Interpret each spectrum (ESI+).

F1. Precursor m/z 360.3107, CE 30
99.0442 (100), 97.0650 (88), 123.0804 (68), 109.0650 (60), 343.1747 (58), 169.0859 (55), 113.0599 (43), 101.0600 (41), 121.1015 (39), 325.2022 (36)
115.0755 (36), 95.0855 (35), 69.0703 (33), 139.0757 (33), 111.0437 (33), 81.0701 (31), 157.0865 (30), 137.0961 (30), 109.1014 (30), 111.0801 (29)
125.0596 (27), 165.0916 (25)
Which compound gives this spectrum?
Candidate ion formulas, none certain: C20H42NO4+ 0.91. If C20H42NO4+: fragment formulas: 169.0859 C9H13O3+, 165.0916 C10H13O2+, 157.0865 C8H13O3+, 139.0757 C8H11O2+, 137.0961 C9H13O+, 125.0596 C7H9O2+, 123.0804 C8H11O+, 121.1015 C9H13+, 115.0755 C6H11O2+, 113.0599 C6H9O2+, 111.0801 C7H11O+, 111.0437 C6H7O2+, 109.1014 C8H13+, 109.0650 C7H9O+, 101.0600 C5H9O2+, 99.0442 C5H7O2+, 97.0650 C6H9O+, 95.0855 C7H11+, 81.0701 C6H9+, 69.0703 C5H9+. The spectrum may be mixed. Observed at 80 s.

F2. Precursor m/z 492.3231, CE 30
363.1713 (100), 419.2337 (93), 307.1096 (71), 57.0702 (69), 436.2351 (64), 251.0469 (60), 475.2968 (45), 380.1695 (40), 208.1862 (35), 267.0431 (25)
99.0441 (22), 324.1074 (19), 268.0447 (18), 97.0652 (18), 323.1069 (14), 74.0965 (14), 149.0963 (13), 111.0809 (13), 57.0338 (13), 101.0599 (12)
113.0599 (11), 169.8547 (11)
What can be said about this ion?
Ion formula probably C28H47NO4P+. A better scan would help confirm this. The spectrum may be mixed. Observed at 72 s.
Peak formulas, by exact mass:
m/z 57.0338 C3H5O+
m/z 57.0702 C4H9+
m/z 74.0965 C4H12N+
m/z 97.0652 C6H9O+
m/z 111.0809 C7H11O+
m/z 149.0963 C10H13O+
m/z 251.0469 C12H12O4P+
m/z 307.1096 C16H20O4P+
m/z 363.1713 C20H28O4P+
m/z 419.2337 C24H36O4P+ loss of C4H11N
m/z 475.2968 C28H44O4P+ loss of NH3

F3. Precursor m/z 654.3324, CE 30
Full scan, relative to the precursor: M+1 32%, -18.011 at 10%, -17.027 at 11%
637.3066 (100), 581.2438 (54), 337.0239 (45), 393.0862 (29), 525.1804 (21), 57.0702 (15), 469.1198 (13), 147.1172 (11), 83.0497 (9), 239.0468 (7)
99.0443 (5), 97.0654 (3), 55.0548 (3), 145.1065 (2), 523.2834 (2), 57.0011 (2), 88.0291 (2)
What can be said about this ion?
Tentatively CC(C)(C)c1ccc(OP2(=O)OCC3(CO2)COP(=O)(Oc2ccc(C(C)(C)C)cc2C(C)(C)C)OC3)c(C(C)(C)C)c1 (C33H50O8P2, [M+NH4]+). Observed at 73 s.
Structure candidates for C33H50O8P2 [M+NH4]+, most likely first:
CC(C)(C)c1ccc(OP2(=O)OCC3(CO2)COP(=O)(Oc2ccc(C(C)(C)C)cc2C(C)(C)C)OC3)c(C(C)(C)C)c1 (65%)
not listed (35%)
Peak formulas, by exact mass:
m/z 57.0702 C4H9+
m/z 83.0497 C5H7O+
m/z 99.0443 C5H7O2+
m/z 147.1172 C11H15+
m/z 239.0468 C11H12O4P+
m/z 337.0239 C11H15O8P2+
m/z 393.0862 C15H23O8P2+
m/z 525.1804 C25H35O8P2+
m/z 581.2438 C29H43O8P2+ loss of C4H11N
m/z 637.3066 C33H51O8P2+ loss of NH3

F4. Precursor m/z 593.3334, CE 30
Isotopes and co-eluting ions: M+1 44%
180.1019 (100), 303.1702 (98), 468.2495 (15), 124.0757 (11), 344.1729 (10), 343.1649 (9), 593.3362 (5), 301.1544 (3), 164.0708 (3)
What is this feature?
Likely Urobilinogen, CCC1=C(C)C(Cc2[nH]c(Cc3[nH]c(CC4NC(=O)C(C)=C4CC)c(C)c3CCC(=O)O)c(CCC(=O)O)c2C)NC1=O (C33H44N4O6, [M+H]+). Likely class: Tetrapyrroles and derivatives. Observed at 86 s.
Structure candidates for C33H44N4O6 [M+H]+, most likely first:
Urobilinogen, CCC1=C(C)C(Cc2[nH]c(Cc3[nH]c(CC4NC(=O)C(C)=C4CC)c(C)c3CCC(=O)O)c(CCC(=O)O)c2C)NC1=O (70%)
CCC1=C(C)C(Cc2[nH]c(Cc3[nH]c(CC4NC(=O)C(CC)=C4C)c(C)c3CCC(=O)O)c(CCC(=O)O)c2C)NC1=O (6%)
not listed (24%)
Peak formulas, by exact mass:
m/z 124.0757 C7H10NO+
m/z 180.1019 C10H14NO2+
m/z 303.1702 C17H23N2O3+
m/z 343.1649 C19H23N2O4+
m/z 344.1729 C19H24N2O4+•
m/z 468.2495 C26H34N3O5+
m/z 593.3362 C33H45N4O6+ precursor

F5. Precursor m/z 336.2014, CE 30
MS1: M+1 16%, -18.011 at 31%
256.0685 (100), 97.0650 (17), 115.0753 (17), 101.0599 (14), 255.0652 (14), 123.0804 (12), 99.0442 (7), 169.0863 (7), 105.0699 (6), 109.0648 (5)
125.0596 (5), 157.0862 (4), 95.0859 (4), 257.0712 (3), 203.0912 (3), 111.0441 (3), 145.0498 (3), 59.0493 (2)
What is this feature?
The ion is C15H30NO7+. A better scan would help confirm this. Some main peaks are unassigned, so the spectrum may be mixed. Observed at 85 s.

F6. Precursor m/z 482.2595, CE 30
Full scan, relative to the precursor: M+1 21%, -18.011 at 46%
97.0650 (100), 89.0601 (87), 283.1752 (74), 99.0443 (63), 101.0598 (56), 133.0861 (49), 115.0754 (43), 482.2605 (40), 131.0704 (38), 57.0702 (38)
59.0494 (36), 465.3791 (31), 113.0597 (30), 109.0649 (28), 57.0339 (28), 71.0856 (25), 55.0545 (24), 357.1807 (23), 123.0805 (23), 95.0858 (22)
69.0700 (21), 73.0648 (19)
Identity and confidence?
Ion formula probably C21H40NO11+. The call may need more than this one scan. Observed at 78 s.
Peak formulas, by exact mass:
m/z 55.0545 C4H7+
m/z 57.0339 C3H5O+
m/z 57.0702 C4H9+
m/z 59.0494 C3H7O+
m/z 69.0700 C5H9+
m/z 71.0856 C5H11+
m/z 73.0648 C4H9O+
m/z 89.0601 C4H9O2+
m/z 95.0858 C7H11+
m/z 97.0650 C6H9O+
m/z 99.0443 C5H7O2+
m/z 101.0598 C5H9O2+
m/z 109.0649 C7H9O+
m/z 113.0597 C6H9O2+
m/z 115.0754 C6H11O2+
m/z 123.0805 C8H11O+
m/z 131.0704 C6H11O3+
m/z 133.0861 C6H13O3+
m/z 283.1752 C12H27O7+
m/z 482.2605 C21H40NO11+ precursor

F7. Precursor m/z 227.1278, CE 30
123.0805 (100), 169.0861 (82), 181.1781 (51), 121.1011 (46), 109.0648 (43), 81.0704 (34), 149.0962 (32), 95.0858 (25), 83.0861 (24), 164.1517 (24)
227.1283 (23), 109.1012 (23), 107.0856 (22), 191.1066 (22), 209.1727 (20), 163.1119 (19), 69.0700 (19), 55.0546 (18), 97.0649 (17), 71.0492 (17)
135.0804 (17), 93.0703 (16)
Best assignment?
Ion C12H19O4+, likely [M+H]+ of C12H18O4; structure open. The spectrum may be mixed. Observed at 85 s.
Peak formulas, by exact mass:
m/z 55.0546 C4H7+
m/z 69.0700 C5H9+
m/z 71.0492 C4H7O+
m/z 81.0704 C6H9+
m/z 83.0861 C6H11+
m/z 93.0703 C7H9+
m/z 95.0858 C7H11+
m/z 97.0649 C6H9O+
m/z 107.0856 C8H11+
m/z 109.0648 C7H9O+
m/z 109.1012 C8H13+
m/z 121.1011 C9H13+
m/z 123.0805 C8H11O+
m/z 135.0804 C9H11O+ loss of C3H8O3
m/z 149.0962 C10H13O+ loss of C2H6O3
m/z 163.1119 C11H15O+ loss of CH2O2 + H2O
m/z 169.0861 C9H13O3+ loss of C3H6O
m/z 191.1066 C12H15O2+ loss of 2 H2O
m/z 227.1283 C12H19O4+ precursor

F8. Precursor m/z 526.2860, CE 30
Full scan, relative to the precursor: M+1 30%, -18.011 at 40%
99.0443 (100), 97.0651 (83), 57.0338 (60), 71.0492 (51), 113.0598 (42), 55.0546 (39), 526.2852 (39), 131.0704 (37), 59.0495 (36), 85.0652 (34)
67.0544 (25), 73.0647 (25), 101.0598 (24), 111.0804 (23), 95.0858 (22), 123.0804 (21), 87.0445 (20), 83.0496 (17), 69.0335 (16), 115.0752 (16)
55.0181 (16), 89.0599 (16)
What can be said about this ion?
Ion formula probably C23H44NO12+. Observed at 74 s.
Peak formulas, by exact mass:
m/z 55.0181 C3H3O+
m/z 55.0546 C4H7+
m/z 57.0338 C3H5O+
m/z 59.0495 C3H7O+
m/z 67.0544 C5H7+
m/z 69.0335 C4H5O+
m/z 71.0492 C4H7O+
m/z 73.0647 C4H9O+
m/z 83.0496 C5H7O+
m/z 85.0652 C5H9O+
m/z 87.0445 C4H7O2+
m/z 89.0599 C4H9O2+
m/z 95.0858 C7H11+
m/z 97.0651 C6H9O+
m/z 99.0443 C5H7O2+
m/z 101.0598 C5H9O2+
m/z 111.0804 C7H11O+
m/z 113.0598 C6H9O2+
m/z 115.0752 C6H11O2+
m/z 123.0804 C8H11O+
m/z 131.0704 C6H11O3+
m/z 526.2852 C23H44NO12+ precursor

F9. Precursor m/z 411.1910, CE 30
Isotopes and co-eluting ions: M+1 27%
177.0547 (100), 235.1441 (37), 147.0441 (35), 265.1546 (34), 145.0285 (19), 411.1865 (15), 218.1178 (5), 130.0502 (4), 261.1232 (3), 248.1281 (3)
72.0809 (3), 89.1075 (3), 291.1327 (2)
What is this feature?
Likely COc1cc(C=CC(=O)NCCCCNC(=O)C=Cc2ccc(O)cc2)ccc1O (C23H26N2O5, [M+H]+). Observed at 88 s.
Structure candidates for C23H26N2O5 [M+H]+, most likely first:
COc1cc(C=CC(=O)NCCCCNC(=O)C=Cc2ccc(O)cc2)ccc1O (71%)
Coumaroyl feruloylputrescine, COc1cc(C=CC(=O)N(CCCCN)C(=O)C=Cc2ccc(O)cc2)ccc1O (4%)
not listed (25%)
Peak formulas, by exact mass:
m/z 145.0285 C9H5O2+
m/z 147.0441 C9H7O2+ coumaroyl acylium
m/z 177.0547 C10H9O3+ feruloyl acylium
m/z 218.1178 C13H16NO2+ from *CCCCNC(=O)C=Cc1ccc(O)cc1
m/z 235.1441 C13H19N2O2+ from *NCCCCNC(=O)C=Cc1ccc(O)cc1
m/z 265.1546 C14H21N2O3+

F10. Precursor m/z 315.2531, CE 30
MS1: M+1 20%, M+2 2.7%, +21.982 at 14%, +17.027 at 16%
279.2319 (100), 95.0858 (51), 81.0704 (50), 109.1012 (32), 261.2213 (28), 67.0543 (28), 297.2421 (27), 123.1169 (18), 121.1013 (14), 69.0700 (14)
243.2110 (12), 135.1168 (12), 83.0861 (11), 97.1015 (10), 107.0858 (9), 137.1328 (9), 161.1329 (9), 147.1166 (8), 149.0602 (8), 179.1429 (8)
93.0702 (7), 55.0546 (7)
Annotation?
Ion C18H35O4+, likely [M+H]+ of C18H34O4; structure open. Observed at 77 s.
Structure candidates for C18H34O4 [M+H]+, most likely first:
18-hydroxy-(9,10)-epoxy-octadecanoate, O=C(O)CCCCCCCC1OC1CCCCCCCCO (10%)
not listed (90%)
Peak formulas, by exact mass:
m/z 55.0546 C4H7+
m/z 67.0543 C5H7+
m/z 69.0700 C5H9+
m/z 81.0704 C6H9+
m/z 83.0861 C6H11+
m/z 93.0702 C7H9+
m/z 95.0858 C7H11+
m/z 97.1015 C7H13+
m/z 107.0858 C8H11+
m/z 109.1012 C8H13+
m/z 121.1013 C9H13+
m/z 123.1169 C9H15+
m/z 135.1168 C10H15+
m/z 137.1328 C10H17+
m/z 147.1166 C11H15+
m/z 161.1329 C12H17+
m/z 243.2110 C18H27+ loss of H8O4
m/z 261.2213 C18H29O+ loss of 3 H2O
m/z 279.2319 C18H31O2+ loss of 2 H2O
m/z 297.2421 C18H33O3+ loss of H2O

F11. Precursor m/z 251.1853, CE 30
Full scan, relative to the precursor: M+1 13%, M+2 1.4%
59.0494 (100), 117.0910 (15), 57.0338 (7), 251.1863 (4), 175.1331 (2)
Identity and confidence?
Tentatively Tetrapropylene glycol, CC(O)COC(C)COC(C)COC(C)CO (C12H26O5, [M+H]+). Observed at 87 s.
Structure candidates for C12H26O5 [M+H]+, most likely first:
Tetrapropylene glycol, CC(O)COC(C)COC(C)COC(C)CO (54%)
CC(O)COCC(C)OC(C)COCC(C)O (7%)
1-[2-[2-(2-hydroxypropoxy)propoxy]propoxy]propan-2-ol, CC(O)COCC(C)OCC(C)OCC(C)O (6%)
3-[3-[3-(3-hydroxypropoxy)propoxy]propoxy]propan-1-ol, OCCCOCCCOCCCOCCCO (4%)
not listed (29%)
Peak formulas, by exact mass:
m/z 57.0338 C3H5O+
m/z 59.0494 C3H7O+
m/z 117.0910 C6H13O2+
m/z 251.1863 C12H27O5+ precursor

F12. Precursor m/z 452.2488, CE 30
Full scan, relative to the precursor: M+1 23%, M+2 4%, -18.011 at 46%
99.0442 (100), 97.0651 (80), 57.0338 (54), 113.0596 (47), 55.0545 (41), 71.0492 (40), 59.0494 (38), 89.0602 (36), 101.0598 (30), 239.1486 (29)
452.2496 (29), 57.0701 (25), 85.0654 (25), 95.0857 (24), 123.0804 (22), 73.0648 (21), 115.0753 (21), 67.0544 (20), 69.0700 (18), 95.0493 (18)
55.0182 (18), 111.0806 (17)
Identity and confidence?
Ion formula probably C20H38NO10+. This ion alone may not settle the call. Observed at 77 s.
Peak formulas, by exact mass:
m/z 55.0182 C3H3O+
m/z 55.0545 C4H7+
m/z 57.0338 C3H5O+
m/z 57.0701 C4H9+
m/z 59.0494 C3H7O+
m/z 67.0544 C5H7+
m/z 69.0700 C5H9+
m/z 71.0492 C4H7O+
m/z 73.0648 C4H9O+
m/z 85.0654 C5H9O+
m/z 89.0602 C4H9O2+
m/z 95.0493 C6H7O+
m/z 95.0857 C7H11+
m/z 97.0651 C6H9O+
m/z 99.0442 C5H7O2+
m/z 101.0598 C5H9O2+
m/z 111.0806 C7H11O+
m/z 113.0596 C6H9O2+
m/z 115.0753 C6H11O2+
m/z 123.0804 C8H11O+
m/z 239.1486 C10H23O6+
m/z 452.2496 C20H38NO10+ precursor

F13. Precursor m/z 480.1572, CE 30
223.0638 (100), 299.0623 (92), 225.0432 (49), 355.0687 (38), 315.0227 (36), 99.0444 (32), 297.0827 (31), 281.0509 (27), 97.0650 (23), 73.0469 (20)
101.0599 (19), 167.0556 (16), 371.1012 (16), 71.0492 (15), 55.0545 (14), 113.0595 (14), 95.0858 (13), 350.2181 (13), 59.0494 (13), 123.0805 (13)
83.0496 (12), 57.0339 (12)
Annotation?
Small ions: 123.0805 C8H11O+, 113.0595 C6H9O2+, 101.0599 C5H9O2+, 99.0444 C5H7O2+, 97.0650 C6H9O+, 95.0858 C7H11+, 83.0496 C5H7O+, 71.0492 C4H7O+, 59.0494 C3H7O+, 57.0339 C3H5O+, 55.0545 C4H7+. The spectrum may be mixed. Observed at 74 s.

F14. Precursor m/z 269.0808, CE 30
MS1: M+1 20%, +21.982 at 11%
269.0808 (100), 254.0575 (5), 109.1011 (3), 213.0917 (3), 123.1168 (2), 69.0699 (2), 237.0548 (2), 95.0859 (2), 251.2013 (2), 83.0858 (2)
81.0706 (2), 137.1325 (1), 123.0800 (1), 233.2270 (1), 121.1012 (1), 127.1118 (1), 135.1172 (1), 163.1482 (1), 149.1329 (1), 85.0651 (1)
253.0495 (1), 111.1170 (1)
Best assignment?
The ion is C16H13O4+. Observed at 75 s.

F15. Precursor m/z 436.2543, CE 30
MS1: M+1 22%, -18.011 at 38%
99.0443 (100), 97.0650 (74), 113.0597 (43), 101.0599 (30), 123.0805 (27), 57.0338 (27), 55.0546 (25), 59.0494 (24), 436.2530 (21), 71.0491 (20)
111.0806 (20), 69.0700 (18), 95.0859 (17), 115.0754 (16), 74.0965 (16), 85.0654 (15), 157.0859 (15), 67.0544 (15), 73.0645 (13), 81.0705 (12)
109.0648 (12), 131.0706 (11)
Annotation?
Ion C20H38NO9+, likely [M+NH4]+ of C20H34O9; structure open. Observed at 78 s.
Peak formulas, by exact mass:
m/z 55.0546 C4H7+
m/z 57.0338 C3H5O+
m/z 59.0494 C3H7O+
m/z 67.0544 C5H7+
m/z 69.0700 C5H9+
m/z 71.0491 C4H7O+
m/z 73.0645 C4H9O+
m/z 81.0705 C6H9+
m/z 85.0654 C5H9O+
m/z 95.0859 C7H11+
m/z 97.0650 C6H9O+
m/z 99.0443 C5H7O2+
m/z 101.0599 C5H9O2+
m/z 109.0648 C7H9O+
m/z 111.0806 C7H11O+
m/z 113.0597 C6H9O2+
m/z 115.0754 C6H11O2+
m/z 123.0805 C8H11O+
m/z 131.0706 C6H11O3+
m/z 157.0859 C8H13O3+
m/z 436.2530 C20H38NO9+ precursor

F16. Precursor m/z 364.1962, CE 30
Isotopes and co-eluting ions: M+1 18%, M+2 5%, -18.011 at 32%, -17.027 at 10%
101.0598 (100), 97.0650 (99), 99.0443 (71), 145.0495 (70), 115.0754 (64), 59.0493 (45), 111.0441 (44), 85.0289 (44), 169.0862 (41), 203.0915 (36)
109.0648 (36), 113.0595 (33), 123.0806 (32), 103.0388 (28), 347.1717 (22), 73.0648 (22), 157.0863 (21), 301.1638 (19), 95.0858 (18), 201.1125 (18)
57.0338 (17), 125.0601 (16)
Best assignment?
Ion formula probably C16H30NO8+. The call may need more than this one scan. Observed at 82 s.
Structure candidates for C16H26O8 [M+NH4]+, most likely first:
6-[4-(5-carboxypentanoyloxy)butoxy]-6-oxohexanoic acid, O=C(O)CCCCC(=O)OCCCCOC(=O)CCCCC(=O)O (33%)
6-[3-(5-carboxypentanoyloxy)butoxy]-6-oxohexanoic acid, CC(CCOC(=O)CCCCC(=O)O)OC(=O)CCCCC(=O)O (8%)
not listed (59%)
Peak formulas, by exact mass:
m/z 57.0338 C3H5O+
m/z 59.0493 C3H7O+
m/z 73.0648 C4H9O+
m/z 85.0289 C4H5O2+
m/z 95.0858 C7H11+
m/z 97.0650 C6H9O+
m/z 99.0443 C5H7O2+
m/z 101.0598 C5H9O2+
m/z 103.0388 C4H7O3+
m/z 109.0648 C7H9O+
m/z 111.0441 C6H7O2+
m/z 113.0595 C6H9O2+
m/z 115.0754 C6H11O2+
m/z 123.0806 C8H11O+
m/z 125.0601 C7H9O2+
m/z 145.0495 C6H9O4+
m/z 157.0863 C8H13O3+
m/z 169.0862 C9H13O3+
m/z 201.1125 C10H17O4+
m/z 203.0915 C9H15O5+
m/z 301.1638 C15H25O6+ loss of CH5NO2

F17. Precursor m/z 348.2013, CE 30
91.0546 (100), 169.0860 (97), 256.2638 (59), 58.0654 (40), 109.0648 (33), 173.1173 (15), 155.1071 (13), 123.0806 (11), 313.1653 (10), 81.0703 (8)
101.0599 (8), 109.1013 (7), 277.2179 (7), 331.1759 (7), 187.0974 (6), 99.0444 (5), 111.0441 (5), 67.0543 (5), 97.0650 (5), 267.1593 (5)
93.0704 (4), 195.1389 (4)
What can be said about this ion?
Ion formula probably C16H30NO7+. The spectrum may be mixed. Observed at 87 s.
Peak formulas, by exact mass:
m/z 67.0543 C5H7+
m/z 81.0703 C6H9+
m/z 91.0546 C7H7+
m/z 93.0704 C7H9+
m/z 97.0650 C6H9O+
m/z 99.0444 C5H7O2+
m/z 101.0599 C5H9O2+
m/z 109.0648 C7H9O+
m/z 109.1013 C8H13+
m/z 111.0441 C6H7O2+
m/z 123.0806 C8H11O+
m/z 155.1071 C9H15O2+
m/z 169.0860 C9H13O3+
m/z 173.1173 C9H17O3+
m/z 187.0974 C9H15O4+
m/z 267.1593 C15H23O4+ loss of CH7NO3
m/z 313.1653 C16H25O6+ loss of H2O + NH3
m/z 331.1759 C16H27O7+ loss of NH3

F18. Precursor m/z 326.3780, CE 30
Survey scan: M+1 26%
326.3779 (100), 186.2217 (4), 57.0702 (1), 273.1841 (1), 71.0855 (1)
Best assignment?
[M]+ of C22H48N; probably Didecyl-dimethylammonium, CCCCCCCCCC[N+](C)(C)CCCCCCCCCC or a near isomer. Observed at 82 s.
Structure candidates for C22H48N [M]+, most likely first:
Didecyl-dimethylammonium, CCCCCCCCCC[N+](C)(C)CCCCCCCCCC (48%)
not listed (52%)
Peak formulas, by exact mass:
m/z 57.0702 C4H9+
m/z 71.0855 C5H11+
m/z 186.2217 C12H28N+
m/z 326.3779 C22H48N+ precursor

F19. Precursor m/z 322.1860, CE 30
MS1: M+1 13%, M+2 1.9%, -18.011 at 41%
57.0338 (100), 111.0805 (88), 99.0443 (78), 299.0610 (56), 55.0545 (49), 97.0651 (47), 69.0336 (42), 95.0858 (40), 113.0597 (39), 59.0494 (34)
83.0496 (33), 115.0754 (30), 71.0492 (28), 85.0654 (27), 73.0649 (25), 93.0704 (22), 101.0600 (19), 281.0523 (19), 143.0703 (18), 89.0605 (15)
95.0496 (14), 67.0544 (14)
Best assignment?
Small ions: 143.0703 C7H11O3+, 115.0754 C6H11O2+, 113.0597 C6H9O2+, 111.0805 C7H11O+, 101.0600 C5H9O2+, 99.0443 C5H7O2+, 97.0651 C6H9O+, 95.0858 C7H11+, 95.0496 C6H7O+, 93.0704 C7H9+, 83.0496 C5H7O+, 73.0649 C4H9O+, 71.0492 C4H7O+, 69.0336 C4H5O+, 67.0544 C5H7+, 59.0494 C3H7O+, 57.0338 C3H5O+, 55.0545 C4H7+. Observed at 76 s.

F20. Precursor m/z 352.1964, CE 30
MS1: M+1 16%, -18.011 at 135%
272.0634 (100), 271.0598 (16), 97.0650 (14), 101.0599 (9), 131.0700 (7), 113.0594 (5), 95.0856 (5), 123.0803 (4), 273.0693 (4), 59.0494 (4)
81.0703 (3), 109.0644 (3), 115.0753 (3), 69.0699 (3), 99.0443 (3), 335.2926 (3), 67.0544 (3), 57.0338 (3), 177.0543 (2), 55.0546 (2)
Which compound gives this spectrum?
Ion formula probably C15H30NO8+. This ion alone may not settle the call. Some main peaks are unassigned, so the spectrum may be mixed. Observed at 84 s.

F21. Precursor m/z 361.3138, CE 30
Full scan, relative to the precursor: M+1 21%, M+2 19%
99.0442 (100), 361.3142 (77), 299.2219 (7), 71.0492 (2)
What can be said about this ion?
Small ions: 99.0442 C5H7O2+. Candidate ion formulas, none certain: C21H45O2S+ 0.76. The first would be C21H44O2S as [M+H]+. Observed at 87 s.

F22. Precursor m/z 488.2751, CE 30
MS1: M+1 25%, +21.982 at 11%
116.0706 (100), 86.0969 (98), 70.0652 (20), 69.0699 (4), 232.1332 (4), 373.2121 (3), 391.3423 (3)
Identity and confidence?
Ion formula probably C26H38N3O6+. Likely class: Carboxylic acids and derivatives. Observed at 79 s.
Peak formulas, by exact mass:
m/z 69.0699 C5H9+
m/z 70.0652 C4H8N+
m/z 86.0969 C5H12N+
m/z 116.0706 C5H10NO2+

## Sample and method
Acquired on: Thermo Q Exactive HF hybrid Orbitrap
Preparation in this study: Intestinal content lysed in acetonitrile/methanol/ammonium bicarbonate, protein precipitated with methanol, MTBE liquid-liquid extraction, hydrophilic phase analysed by HILIC ( XBridge BEH Amide) on Q Exactive HF, positive mode.
Run type: pooled QC
Sample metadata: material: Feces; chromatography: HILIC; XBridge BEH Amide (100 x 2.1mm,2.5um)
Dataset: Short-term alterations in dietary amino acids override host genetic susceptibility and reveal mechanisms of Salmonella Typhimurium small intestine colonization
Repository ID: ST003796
